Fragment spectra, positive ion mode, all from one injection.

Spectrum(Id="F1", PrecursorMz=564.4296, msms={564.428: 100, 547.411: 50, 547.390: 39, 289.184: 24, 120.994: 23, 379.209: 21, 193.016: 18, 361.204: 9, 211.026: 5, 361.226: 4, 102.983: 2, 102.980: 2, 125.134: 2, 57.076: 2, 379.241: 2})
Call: The ion is C30H62NO6S+. This scan alone may not settle the call. RT = 353 s

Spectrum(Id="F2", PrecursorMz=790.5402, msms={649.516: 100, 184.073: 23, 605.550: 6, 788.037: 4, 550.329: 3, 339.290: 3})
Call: Tentative composition C45H77NO8P+. RT = 385 s

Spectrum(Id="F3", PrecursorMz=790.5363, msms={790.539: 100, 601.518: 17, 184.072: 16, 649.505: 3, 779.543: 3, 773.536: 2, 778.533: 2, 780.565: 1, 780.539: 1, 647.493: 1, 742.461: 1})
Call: Tentative composition C45H77NO8P+. Class: Glycerophospholipids. (p = 0.86). RT = 329 s.
Annotated peaks: 790.539 precursor | 773.536 C45H76NO7P+• | 601.518 C39H69O4+ | 184.072 C5H15NO4P+

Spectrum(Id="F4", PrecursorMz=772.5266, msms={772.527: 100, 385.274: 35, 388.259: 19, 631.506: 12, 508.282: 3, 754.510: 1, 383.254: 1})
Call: Probably PE O-40:9, C45H74NO7P, as [M+H]+. (p = 0.72). RT = 376 s.
Annotated peaks: 772.527 precursor | 508.282 C27H43NO6P+ | 388.259 C20H39NO4P+ | 385.274 C25H37O3+

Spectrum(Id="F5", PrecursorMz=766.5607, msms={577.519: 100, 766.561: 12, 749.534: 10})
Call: C40H81NO10P+; most likely C40H77O10P as [M+NH4]+. No structure assigned. Class: Glycerophospholipids. (p = 0.87). RT = 351 s.
Annotated peaks: 766.561 precursor | 749.534 C40H78O10P+ (loss of NH3) | 577.519 C37H69O4+

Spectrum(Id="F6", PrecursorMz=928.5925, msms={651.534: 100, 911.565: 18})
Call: A weak lead: PI 40:6, C49H83O13P, [M+NH4]+. (p = 0.58). RT = 350 s.
Annotated peaks: 911.565 C49H84O13P+ (loss of NH3)

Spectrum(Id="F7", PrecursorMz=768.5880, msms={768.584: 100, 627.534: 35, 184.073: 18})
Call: C44H83NO7P+; most likely C44H82NO7P as [M+H]+. No structure assigned. (p = 0.75). RT = 402 s.
Annotated peaks: 768.584 precursor | 627.534 C41H71O4+ | 184.073 C5H15NO4P+

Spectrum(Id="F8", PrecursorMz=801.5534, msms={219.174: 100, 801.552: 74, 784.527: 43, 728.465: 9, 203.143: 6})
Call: Tentatively Irganox 3114, CC(C)(C)c1cc(Cn2c(=O)n(Cc3cc(C(C)(C)C)c(O)c(C(C)(C)C)c3)c(=O)n(Cc3cc(C(C)(C)C)c(O)c(C(C)(C)C)c3)c2=O)cc(C(C)(C)C)c1O (C48H69N3O6, [M+NH4]+). Class: Benzene and substituted derivatives. (p = 0.66). RT = 334 s.
Annotated peaks: 801.552 precursor | 784.527 C48H70N3O6+ (loss of NH3) | 728.465 C44H62N3O6+ (loss of C4H11N) | 219.174 C15H23O+ | 203.143 C14H19O+
Possible structures for C48H69N3O6 [M+NH4]+ (probability): Irganox 3114, CC(C)(C)c1cc(Cn2c(=O)n(Cc3cc(C(C)(C)C)c(O)c(C(C)(C)C)c3)c(=O)n(Cc3cc(C(C)(C)C)c(O)c(C(C)(C)C)c3)c2=O)cc(C(C)(C)C)c1O (66%) | other (34%)

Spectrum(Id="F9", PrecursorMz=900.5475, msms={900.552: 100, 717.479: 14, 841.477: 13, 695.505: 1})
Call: Probably PC 44:12, C52H80NO8P, as [M+Na]+. (p = 0.76). RT = 337 s.
Annotated peaks: 900.552 precursor | 841.477 C49H71NaO8P+ (loss of C3H9N)

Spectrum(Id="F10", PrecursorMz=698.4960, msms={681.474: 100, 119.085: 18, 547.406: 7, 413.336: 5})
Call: Tentative composition C42H68NO7+. (p = 0.58). RT = 366 s.
Annotated peaks: 681.474 C42H65O7+ (loss of NH3) | 119.085 C9H11+
Possible structures for C42H64O7 [M+NH4]+ (probability): CCCCCCCCCCCCCCCCCC(=O)OCC(O)C1OC(c2ccc(C)c(C)c2)OC2COC(c3ccc(C)c(C)c3)OC21 (14%) | other (86%)

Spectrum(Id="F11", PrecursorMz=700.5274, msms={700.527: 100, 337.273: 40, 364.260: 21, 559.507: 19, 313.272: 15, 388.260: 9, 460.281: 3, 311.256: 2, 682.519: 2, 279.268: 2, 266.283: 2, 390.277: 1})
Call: A weak lead: PE O-34:3, C39H74NO7P, [M+H]+. (p = 0.57). RT = 404 s.
Annotated peaks: 700.527 precursor | 682.519 C39H73NO6P+ (loss of H2O) | 559.507 C37H67O3+ | 460.281 C23H43NO6P+ | 388.260 C20H39NO4P+ | 364.260 C18H39NO4P+ | 337.273 C21H37O3+ | 313.272 C19H37O3+ | 311.256 C19H35O3+ | 279.268 C19H35O+

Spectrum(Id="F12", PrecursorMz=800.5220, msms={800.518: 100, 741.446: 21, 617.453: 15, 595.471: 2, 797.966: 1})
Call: A weak lead: PC 36:6, C44H76NO8P, [M+Na]+. (p = 0.60). RT = 330 s.
Annotated peaks: 800.518 precursor | 741.446 C41H67NaO8P+ (loss of C3H9N)

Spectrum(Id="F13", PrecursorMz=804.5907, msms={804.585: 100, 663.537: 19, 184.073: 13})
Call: Tentative composition C47H83NO7P+. (p = 0.53). RT = 402 s.
Annotated peaks: 804.585 precursor | 663.537 C44H71O4+ | 184.073 C5H15NO4P+

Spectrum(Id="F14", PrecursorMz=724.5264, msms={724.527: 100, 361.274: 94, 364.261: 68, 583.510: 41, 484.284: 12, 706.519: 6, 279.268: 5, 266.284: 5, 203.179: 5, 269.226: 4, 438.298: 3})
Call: A weak lead: PE O-36:5, C41H74NO7P, [M+H]+. (p = 0.59). RT = 401 s.
Annotated peaks: 724.527 precursor | 706.519 C41H73NO6P+ (loss of H2O) | 583.510 C39H67O3+ | 484.284 C25H43NO6P+ | 361.274 C23H37O3+ | 279.268 C19H35O+ | 269.226 C20H29+ | 266.284 C18H36N+ | 203.179 C15H23+

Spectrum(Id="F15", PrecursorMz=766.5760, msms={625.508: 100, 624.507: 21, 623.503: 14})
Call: Tentative composition C44H81NO7P+. Class: Glycerophospholipids. (p = 0.82). RT = 376 s

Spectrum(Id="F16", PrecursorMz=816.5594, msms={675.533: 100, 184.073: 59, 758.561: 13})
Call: Tentative composition C47H79NO8P+. (p = 0.62). RT = 392 s.
Annotated peaks: 758.561 C46H79O6P+• | 675.533 C45H71O4+ | 184.073 C5H15NO4P+

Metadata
Run type: pooled QC
Method: positive mode
Title: Metabolomics Workbench ST000753 - GNPS - Comparison of the metabolome and lipidome of wild type and mdx/mTR mice
Accession: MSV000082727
